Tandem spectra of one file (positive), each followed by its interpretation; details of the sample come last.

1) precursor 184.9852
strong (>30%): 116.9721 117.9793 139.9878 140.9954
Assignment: Likely inorganic or metal-containing ion. Estimated probability 0.65. Retention 9.6 min. Energy setting: 50.

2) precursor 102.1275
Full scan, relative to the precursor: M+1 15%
strong (>30%): 102.1276 [C6H16N+ (precursor)]
medium (5-30%): 46.0653 [C2H8N+ (loss of C4H8)] 58.0652 [C3H8N+ (loss of C3H8)] 74.0965 [C4H12N+ (loss of C2H4)]
weak (<5%): 76.8764
Assignment: [M+H]+ of C6H15N, probably Triethylamine, CCN(CC)CC. Likely class: Organonitrogen compounds. Estimated probability 0.71. Retention 9.6 min. Energy setting: 50.
Possible structures for C6H15N [M+H]+ (probability): Triethylamine, CCN(CC)CC, p=0.71 | other, p=0.29

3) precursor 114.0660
strong (>30%): 44.0494 [C2H6N+ (loss of C2H2N2O)] 114.0660 [C4H8N3O+ (precursor)]
medium (5-30%): 72.0806 86.0712 [C3H8N3+ (loss of CO)]
weak (<5%): 86.0599 92.0424
Assignment: [M+H]+ of C4H7N3O, probably Creatinine, CN1CC(=O)NC1=N. Likely class: Carboxylic acids and derivatives. Estimated probability 0.87. Retention 9.6 min. Energy setting: 50.
Possible structures for C4H7N3O [M+H]+ (probability): Creatinine, CN1CC(=O)NC1=N, p=0.87 | other, p=0.13

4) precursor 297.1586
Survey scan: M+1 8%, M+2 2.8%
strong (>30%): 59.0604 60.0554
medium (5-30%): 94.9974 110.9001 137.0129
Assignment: Ion formula probably C18H21N2O2+. A better scan would help confirm this. Some main peaks are unassigned, so the spectrum may be mixed. Retention 9.6 min. Energy setting: 50.

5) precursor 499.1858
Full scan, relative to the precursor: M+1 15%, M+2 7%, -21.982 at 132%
strong (>30%): 261.0878 263.0846
medium (5-30%): 157.1339 [C8H17N2O+] 262.0901
weak (<5%): 91.1256 94.9561 232.8817
Assignment: Ion formula probably C16H36N4NaO8S2+. Estimated probability 0.89. Retention 9.6 min. Energy setting: 50.

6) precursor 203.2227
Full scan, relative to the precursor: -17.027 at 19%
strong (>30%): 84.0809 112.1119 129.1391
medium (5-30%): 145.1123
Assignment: [M+H]+ of C10H26N4, probably Spermine, NCCCNCCCCNCCCN. Some main peaks are unassigned, so the spectrum may be mixed. Retention 9.6 min. Energy setting: 50.

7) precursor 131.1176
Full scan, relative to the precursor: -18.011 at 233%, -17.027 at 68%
strong (>30%): 131.1178 [C6H15N2O+ (precursor)]
medium (5-30%): 70.0653 [C4H8N+ (loss of C2H7NO)] 88.0754 [C4H10NO+ (loss of C2H5N)]
Assignment: Likely formula C6H14N2O ([M+H]+, ion C6H15N2O+). Estimated probability 0.88. Retention 9.6 min. Energy setting: 50.
Possible structures for C6H14N2O [M+H]+ (probability): 1-Piperazineethanol, OCCN1CCNCC1, p=0.15 | other, p=0.85

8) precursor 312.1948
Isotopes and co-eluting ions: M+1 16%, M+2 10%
strong (>30%): 74.0963 [C4H12N+] 239.1068 [C16H15O2+ (loss of C4H11N)]
medium (5-30%): 163.8797 306.8604
Assignment: Ion formula probably C20H26NO2+. A better scan would help confirm this. Estimated probability 0.88. Retention 9.5 min. Energy setting: 50.
Possible structures for C20H25NO2 [M+H]+ (probability): 4-(diethylamino)-2,2-diphenylbutanoic acid, CCN(CC)CCC(C(=O)O)(c1ccccc1)c1ccccc1, p=0.12 | other, p=0.88

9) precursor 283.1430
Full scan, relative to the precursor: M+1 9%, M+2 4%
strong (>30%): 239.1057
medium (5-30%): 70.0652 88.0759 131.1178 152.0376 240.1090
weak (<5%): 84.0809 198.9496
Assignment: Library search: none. Candidate ion formulas, none certain: C17H19N2O2+, score 0.23. Small ions: 131.1178 C6H15N2O+, 88.0759 C4H10NO+, 70.0652 C4H8N+. Retention 9.5 min. Energy setting: 50.

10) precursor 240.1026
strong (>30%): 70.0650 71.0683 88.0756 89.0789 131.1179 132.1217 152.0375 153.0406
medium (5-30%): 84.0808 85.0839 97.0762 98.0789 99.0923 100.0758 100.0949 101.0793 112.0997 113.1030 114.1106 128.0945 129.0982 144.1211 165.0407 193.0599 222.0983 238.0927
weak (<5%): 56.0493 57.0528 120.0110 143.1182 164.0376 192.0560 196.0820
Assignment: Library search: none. No confident formula. Small ions: 131.1179 C6H15N2O+, 100.0758 C5H10NO+, 97.0762 C5H9N2+, 88.0756 C4H10NO+, 84.0808 C5H10N+, 70.0650 C4H8N+. Possible markers: 84.0808 (lysine or pipecolate immonium), 70.0650 (proline immonium). The spectrum may be mixed. Retention 9.5 min. Energy setting: 50.

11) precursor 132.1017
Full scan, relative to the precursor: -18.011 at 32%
strong (>30%): 44.0494 [C2H6N+ (loss of C4H8O2)] 86.0964 [C5H12N+ (loss of CH2O2)] 90.0549 [C3H8NO2+ (loss of C3H6)]
medium (5-30%): 69.0699 [C5H9+ (loss of CH5NO2)] 86.0602 [C4H8NO+ (loss of C2H6O)] 132.1023 [C6H14NO2+ (precursor)]
weak (<5%): 81.0416
Assignment: [M+H]+ of C6H13NO2; probably Leucine, CC(C)CC(N)C(=O)O or a near isomer. Likely class: Carboxylic acids and derivatives. Estimated probability 0.80. Retention 9.6 min. Energy setting: 50.
Possible structures for C6H13NO2 [M+H]+ (probability): Leucine, CC(C)CC(N)C(=O)O, p=0.80 | other, p=0.20

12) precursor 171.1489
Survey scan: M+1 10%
strong (>30%): 46.0652 [C2H8N+] 53.9427 55.0541 [C4H7+] 72.0446 [C3H6NO+ (loss of C6H13N)] 81.0206 89.0711 [C3H9N2O+ (loss of C6H10)] 100.1122 [C6H14N+ from *NC1CCCCC1] 171.1494 [C9H19N2O+ (precursor)]
Assignment: [M+H]+ of C9H18N2O, probably 3-Cyclohexyl-1,1-dimethylurea, CN(C)C(=O)NC1CCCCC1. Likely class: Organic carbonic acids and derivatives. Estimated probability 0.88. Retention 9.5 min. Energy setting: 50.
Possible structures for C9H18N2O [M+H]+ (probability): 3-Cyclohexyl-1,1-dimethylurea, CN(C)C(=O)NC1CCCCC1, p=0.88 | other, p=0.12

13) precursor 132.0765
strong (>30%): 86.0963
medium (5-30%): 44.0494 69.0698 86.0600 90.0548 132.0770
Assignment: Ion formula C4H10N3O2+; adduct and structure open. Some main peaks are unassigned, so the spectrum may be mixed. The spectrum may be mixed. Retention 9.6 min. Energy setting: 50.

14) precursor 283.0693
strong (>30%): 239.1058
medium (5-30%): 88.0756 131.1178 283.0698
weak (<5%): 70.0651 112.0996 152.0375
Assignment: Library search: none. No confident formula. Small ions: 131.1178 C6H15N2O+, 88.0756 C4H10NO+. The spectrum may be mixed. Retention 9.6 min. Energy setting: 50.

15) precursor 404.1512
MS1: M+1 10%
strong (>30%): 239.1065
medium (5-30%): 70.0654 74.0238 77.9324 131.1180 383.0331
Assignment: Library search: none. Candidate ion formulas, none certain: C23H23N3O2P+, score 0.16. Small ions: 131.1180 C6H15N2O+, 74.0238 C2H4NO2+, 70.0654 C4H8N+. Retention 9.6 min. Energy setting: 50.

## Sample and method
Mass spectrometer: Thermo Orbitrap Exploris 240
Run type: pooled QC
This injection: chromatography: HILIC; Atlantis Premier BEH Z-HILIC (100 x 2.1mm, 1.7um); material: Red blood cells
Data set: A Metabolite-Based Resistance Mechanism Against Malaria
